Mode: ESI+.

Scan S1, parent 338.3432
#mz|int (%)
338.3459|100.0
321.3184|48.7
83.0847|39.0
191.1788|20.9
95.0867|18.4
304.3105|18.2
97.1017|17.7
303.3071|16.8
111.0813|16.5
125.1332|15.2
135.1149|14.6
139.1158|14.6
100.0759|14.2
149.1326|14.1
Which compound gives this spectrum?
Neutral losses: H2O + NH3 to 303.3071. Small ions: 125.1332 C9H17+, 111.0813 C7H11O+, 97.1017 C7H13+, 95.0867 C7H11+. No confident formula. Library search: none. Retention time: 8.1 min.

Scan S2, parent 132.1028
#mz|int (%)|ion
86.0966|100.0|C5H12N+ loss of CH2O2
132.1028|37.3|C6H14NO2+ (precursor)
89.0020|16.7|
116.9688|11.2|
87.0995|10.1|
115.9660|9.9|
86.0756|7.1|
97.0097|7.0|
106.0173|6.8|
100.0125|6.5|
110.0147|4.6|
Which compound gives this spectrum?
C6H14NO2+; most likely C6H13NO2 as [M+H]+. No structure assigned. A better scan would help confirm this. Retention time: 8.2 min.
Possible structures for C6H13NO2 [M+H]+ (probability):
Leucine, CC(C)CC(N)C(=O)O (0.47)
Isoleucine, CCC(C)C(N)C(=O)O (0.06)
something else (0.47)

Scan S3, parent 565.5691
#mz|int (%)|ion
282.2798|100.0|C18H36NO+
310.3112|72.8|C20H40NO+
299.3060|57.4|C18H39N2O+
281.2975|36.0|C18H37N2+
311.3149|34.8|
565.5668|33.3|C36H73N2O2+ (precursor)
327.3407|31.6|
309.3240|29.4|
283.2799|23.5|
121.1044|13.5|
150.0914|12.5|C9H12NO+
312.3294|12.3|C20H42NO+
175.1121|11.8|C12H15O+
338.0962|11.8|
Annotation?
Tentatively N-[2-(hexadecanoylamino)ethyl]octadecanamide, CCCCCCCCCCCCCCCCCC(=O)NCCNC(=O)CCCCCCCCCCCCCCC or a related isomer (C36H72N2O2, [M+H]+). Retention time: 8.0 min.
Possible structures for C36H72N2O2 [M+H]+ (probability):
N-[2-(hexadecanoylamino)ethyl]octadecanamide, CCCCCCCCCCCCCCCCCC(=O)NCCNC(=O)CCCCCCCCCCCCCCC (0.68)
something else (0.32)

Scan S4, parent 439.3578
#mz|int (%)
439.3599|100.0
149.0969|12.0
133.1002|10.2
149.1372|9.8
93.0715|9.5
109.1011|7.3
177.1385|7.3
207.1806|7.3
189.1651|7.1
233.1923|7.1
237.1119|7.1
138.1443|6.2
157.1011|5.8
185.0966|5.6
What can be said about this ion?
Best ion formula, uncertain: C30H47O2+. A better scan would help confirm this. Retention time: 8.0 min.

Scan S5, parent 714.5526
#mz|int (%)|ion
262.2544|100.0|C18H32N+
516.4811|38.4|C34H62NO2+
534.4927|34.9|C34H64NO3+
696.5532|30.7|
250.2512|21.2|
263.2584|15.7|
535.4932|15.1|
697.5330|13.7|
517.4897|13.2|C34H63NO2+•
264.2654|10.8|
536.5029|7.8|
121.1014|7.7|C9H13+
504.4751|7.6|
518.4964|7.1|C34H64NO2+
Best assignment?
Probably HexCer 34:2;O3, C40H75NO9, as [M+H]+. A better scan would help confirm this. Retention time: 8.3 min.

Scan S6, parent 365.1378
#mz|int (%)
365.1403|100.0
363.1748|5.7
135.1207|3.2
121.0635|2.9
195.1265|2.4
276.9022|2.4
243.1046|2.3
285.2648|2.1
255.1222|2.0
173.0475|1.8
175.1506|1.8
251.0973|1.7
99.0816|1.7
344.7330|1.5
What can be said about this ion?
Small ions: 99.0816 C6H11O+. No confident formula. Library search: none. Retention time: 7.9 min.

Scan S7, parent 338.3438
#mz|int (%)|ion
338.3448|100.0|C22H44NO+ (precursor)
321.3198|37.3|
83.0858|27.5|C6H11+
111.1184|26.6|C8H15+
114.0924|24.4|C6H12NO+
97.1018|23.9|C7H13+
163.1498|21.8|C12H19+
303.3132|18.4|
95.0846|15.5|
135.1179|13.9|C10H15+
125.0960|13.8|C8H13O+
149.1344|13.8|
97.0653|12.9|C6H9O+
123.1172|12.9|C9H15+
Which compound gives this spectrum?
Ion formula C22H44NO+; adduct and structure open. Retention time: 8.1 min.

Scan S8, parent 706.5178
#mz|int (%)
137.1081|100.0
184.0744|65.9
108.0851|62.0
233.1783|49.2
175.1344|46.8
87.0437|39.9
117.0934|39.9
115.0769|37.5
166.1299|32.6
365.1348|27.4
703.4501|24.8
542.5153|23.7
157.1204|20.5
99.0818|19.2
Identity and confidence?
Small ions: 137.1081 C8H13N2+, 99.0818 C6H11O+, 87.0437 C4H7O2+. No confident formula. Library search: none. Retention time: 8.0 min.

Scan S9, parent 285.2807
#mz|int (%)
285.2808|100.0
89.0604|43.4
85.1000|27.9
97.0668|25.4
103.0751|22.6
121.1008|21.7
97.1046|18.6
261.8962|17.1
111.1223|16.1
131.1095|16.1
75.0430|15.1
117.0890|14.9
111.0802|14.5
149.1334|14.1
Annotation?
Ion formula C18H37O2+; adduct and structure open. Retention time: 7.9 min.

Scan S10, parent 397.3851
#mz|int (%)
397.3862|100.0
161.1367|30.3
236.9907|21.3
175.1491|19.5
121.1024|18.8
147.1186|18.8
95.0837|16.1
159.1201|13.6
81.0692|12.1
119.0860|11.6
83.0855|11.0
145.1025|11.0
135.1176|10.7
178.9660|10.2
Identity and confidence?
Best ion formula, uncertain: C29H49+. Retention time: 8.0 min.

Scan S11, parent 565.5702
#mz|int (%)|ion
282.2809|100.0|C18H36NO+
310.3136|84.6|C20H40NO+
565.5728|40.6|C36H73N2O2+ (precursor)
311.3152|35.7|
299.3061|32.5|C18H39N2O+
281.2971|29.4|C18H37N2+
283.2845|28.9|
309.3197|20.0|
327.3382|18.6|C20H43N2O+
507.8400|10.3|
258.9342|9.9|
83.0864|9.6|C6H11+
91.0791|9.6|
212.1368|9.2|
Best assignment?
[M+H]+ of C36H72N2O2; probably N-[2-(hexadecanoylamino)ethyl]octadecanamide, CCCCCCCCCCCCCCCCCC(=O)NCCNC(=O)CCCCCCCCCCCCCCC or a near isomer. Likely class: Fatty Acyls. Retention time: 8.0 min.
Possible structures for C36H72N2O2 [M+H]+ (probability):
N-[2-(hexadecanoylamino)ethyl]octadecanamide, CCCCCCCCCCCCCCCCCC(=O)NCCNC(=O)CCCCCCCCCCCCCCC (0.71)
something else (0.29)

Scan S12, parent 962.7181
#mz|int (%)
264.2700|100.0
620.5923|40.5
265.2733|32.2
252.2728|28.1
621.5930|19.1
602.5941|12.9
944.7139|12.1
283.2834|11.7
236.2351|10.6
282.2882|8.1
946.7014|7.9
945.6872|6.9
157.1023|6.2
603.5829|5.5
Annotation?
Tentatively the lipid Hex2Cer 40:1;O3 (C52H99NO14, [M+H]+). Retention time: 8.2 min.

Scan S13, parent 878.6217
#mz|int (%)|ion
264.2688|100.0|C18H34N+
536.5064|67.2|C34H66NO3+
860.6131|33.9|C46H86NO13+ loss of H2O
537.5073|32.5|
252.2724|22.6|
861.6153|13.9|
265.2735|13.3|
518.4980|11.3|C34H64NO2+
282.2830|9.6|
862.6045|8.6|
538.5094|7.5|
538.4218|5.9|
506.4974|5.4|C33H64NO2+
698.5638|5.3|C40H76NO8+
Annotation?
Tentatively the lipid Hex2Cer 34:1;O3 (C46H87NO14, [M+H]+). Retention time: 8.2 min.

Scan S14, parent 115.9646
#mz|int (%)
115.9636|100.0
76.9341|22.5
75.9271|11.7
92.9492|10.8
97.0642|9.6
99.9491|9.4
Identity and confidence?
Likely inorganic or metal-containing ion. Retention time: 8.2 min.

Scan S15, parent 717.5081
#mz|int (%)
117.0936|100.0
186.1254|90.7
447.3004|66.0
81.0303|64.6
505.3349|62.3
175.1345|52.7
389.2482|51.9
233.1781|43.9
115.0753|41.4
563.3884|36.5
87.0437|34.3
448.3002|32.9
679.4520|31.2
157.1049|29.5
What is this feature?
Small ions: 87.0437 C4H7O2+. No confident formula. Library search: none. Retention time: 8.1 min.

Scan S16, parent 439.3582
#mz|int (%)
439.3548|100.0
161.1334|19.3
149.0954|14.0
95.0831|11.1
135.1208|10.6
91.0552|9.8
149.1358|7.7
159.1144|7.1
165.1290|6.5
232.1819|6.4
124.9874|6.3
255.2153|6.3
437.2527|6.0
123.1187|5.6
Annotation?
Small ions: 165.1290 C11H17O+, 161.1334 C12H17+, 91.0552 C7H7+. No confident formula. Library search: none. Retention time: 7.9 min.

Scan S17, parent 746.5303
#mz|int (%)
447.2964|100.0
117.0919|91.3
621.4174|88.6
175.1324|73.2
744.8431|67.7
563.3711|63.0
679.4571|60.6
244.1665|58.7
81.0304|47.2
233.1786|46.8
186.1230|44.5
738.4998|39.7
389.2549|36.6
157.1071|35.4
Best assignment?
Small ions: 117.0919 C6H13O2+. No confident formula. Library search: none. Retention time: 8.2 min.

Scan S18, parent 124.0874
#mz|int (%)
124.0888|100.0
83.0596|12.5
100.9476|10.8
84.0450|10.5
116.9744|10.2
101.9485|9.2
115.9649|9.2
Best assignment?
Ion formula C6H10N3+; adduct and structure open. A better scan would help confirm this. Retention time: 8.2 min.

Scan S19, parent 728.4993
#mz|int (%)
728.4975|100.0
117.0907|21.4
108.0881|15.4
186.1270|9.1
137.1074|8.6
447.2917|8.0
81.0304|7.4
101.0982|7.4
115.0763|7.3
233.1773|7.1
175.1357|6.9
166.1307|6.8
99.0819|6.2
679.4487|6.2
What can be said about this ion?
Small ions: 137.1074 C8H13N2+, 115.0763 C6H11O2+. No confident formula. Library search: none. Retention time: 8.0 min.

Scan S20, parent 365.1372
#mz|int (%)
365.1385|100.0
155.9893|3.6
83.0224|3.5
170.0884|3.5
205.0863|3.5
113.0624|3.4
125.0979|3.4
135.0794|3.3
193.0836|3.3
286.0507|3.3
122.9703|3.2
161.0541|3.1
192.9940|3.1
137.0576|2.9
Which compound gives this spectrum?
Best ion formula, uncertain: C20H22NaO5+. Retention time: 7.9 min.

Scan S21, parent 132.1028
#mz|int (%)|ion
86.0970|100.0|C5H12N+ loss of CH2O2
132.1021|40.0|C6H14NO2+ (precursor)
97.0118|25.3|
96.9113|6.5|
100.0094|6.5|
79.9971|5.8|
88.0063|5.6|
115.9657|4.2|
96.9367|4.1|
97.9992|4.1|
Best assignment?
C6H14NO2+; most likely C6H13NO2 as [M+H]+. No structure assigned. Likely class: Carboxylic acids and derivatives. A better scan would help confirm this. Retention time: 8.2 min.
Possible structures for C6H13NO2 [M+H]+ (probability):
Leucine, CC(C)CC(N)C(=O)O (0.47)
Isoleucine, CCC(C)C(N)C(=O)O (0.06)
something else (0.47)

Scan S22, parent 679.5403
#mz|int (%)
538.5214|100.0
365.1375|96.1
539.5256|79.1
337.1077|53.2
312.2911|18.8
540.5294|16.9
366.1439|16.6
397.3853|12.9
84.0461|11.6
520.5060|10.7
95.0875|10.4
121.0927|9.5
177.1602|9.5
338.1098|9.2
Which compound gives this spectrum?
Best ion formula, uncertain: C36H76N2O7P+. Retention time: 7.9 min.

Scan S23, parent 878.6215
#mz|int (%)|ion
264.2704|100.0|C18H34N+
536.5043|34.0|C34H66NO3+
282.2814|18.4|C18H36NO+
252.2702|17.2|C17H34N+
265.2746|16.7|
537.5051|16.2|
518.4991|13.5|
860.6049|12.5|
861.6101|5.1|
519.4929|4.3|
Identity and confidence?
Tentatively the lipid Hex2Cer 34:1;O3 (C46H87NO14, [M+H]+). A better scan would help confirm this. Retention time: 8.2 min.

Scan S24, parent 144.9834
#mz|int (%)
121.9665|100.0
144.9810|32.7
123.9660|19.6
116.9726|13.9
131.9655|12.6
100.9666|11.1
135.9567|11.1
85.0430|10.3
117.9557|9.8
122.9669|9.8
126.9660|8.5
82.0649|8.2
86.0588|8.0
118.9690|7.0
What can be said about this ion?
Likely inorganic or metal-containing ion. Retention time: 8.2 min.

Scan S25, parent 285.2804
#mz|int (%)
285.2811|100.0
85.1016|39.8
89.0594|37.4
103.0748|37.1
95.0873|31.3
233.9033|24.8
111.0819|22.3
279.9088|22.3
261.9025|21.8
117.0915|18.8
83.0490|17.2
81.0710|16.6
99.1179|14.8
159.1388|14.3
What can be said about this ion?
Ion formula C18H37O2+; adduct and structure open. Retention time: 7.9 min.

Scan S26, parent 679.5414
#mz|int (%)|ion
538.5227|100.0|C34H68NO3+
539.5239|37.9|
365.1426|24.0|
520.5205|11.6|
270.2811|10.8|C17H36NO+
312.2931|10.4|
337.1088|9.8|
338.1124|8.8|
294.2793|7.9|C19H36NO+
252.2673|7.6|
503.5162|6.3|
677.4559|5.9|
540.5320|5.7|
137.1080|5.6|C8H13N2+
Which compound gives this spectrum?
Tentatively the lipid PE-Cer 34:0;O3 (C36H75N2O7P, [M+H]+). Retention time: 7.9 min.

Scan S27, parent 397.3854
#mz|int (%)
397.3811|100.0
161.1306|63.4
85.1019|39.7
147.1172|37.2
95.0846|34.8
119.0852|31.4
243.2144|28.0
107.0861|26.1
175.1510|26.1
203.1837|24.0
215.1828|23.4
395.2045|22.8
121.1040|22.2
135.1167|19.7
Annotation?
Small ions: 147.1172 C11H15+, 135.1167 C10H15+, 107.0861 C8H11+, 85.1019 C6H13+. No confident formula. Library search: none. Retention time: 7.9 min.

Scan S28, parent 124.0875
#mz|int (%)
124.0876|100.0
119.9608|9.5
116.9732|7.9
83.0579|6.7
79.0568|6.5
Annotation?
Best ion formula, uncertain: C6H10N3+. Retention time: 8.2 min.

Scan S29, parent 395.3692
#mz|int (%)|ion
395.3708|100.0|C29H47+ (precursor)
159.1173|30.3|C12H15+
145.1011|27.4|C11H13+
81.0704|20.9|C6H9+
133.1031|19.8|
147.1171|17.0|C11H15+
105.0699|13.0|C8H9+
115.9627|10.7|
85.1008|10.3|C6H13+
213.1644|9.9|C16H21+
131.0835|9.8|
199.1499|9.5|C15H19+
117.0712|8.6|C9H9+
143.0847|8.3|
Annotation?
Best ion formula, uncertain: C29H47+. Likely class: Steroids and steroid derivatives. Retention time: 8.1 min.
Possible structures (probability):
Ikshusterol, CCC(CCC(C)C1CCC2C3C(O)C=C4CC(O)CCC4(C)C3CCC12C)C(C)C as [M+H-2H2O]+ (0.19)
Stigmast-4-ene-3,6-diol, CCC(CCC(C)C1CCC2C3CC(O)C4=CC(O)CCC4(C)C3CCC12C)C(C)C as [M+H-2H2O]+ (0.04)
CCC(CCC(C)C1CCC2C3C=CC4=CC=CCC4(C)C3CCC12C)C(C)C as [M+H]+ (0.04)
something else (0.73)

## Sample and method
Source: Homo sapiens
Mass spectrometer: maXis
Clinical group: rotavirus vaccine non-responder
Material: stool
Treatment: antibiotic use: Never
Cesarean delivery: No
Extract: 90% ethanol
Dataset: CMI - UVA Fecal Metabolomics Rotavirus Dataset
Keywords: CMI, GNPS, Fecal, Metabolomics
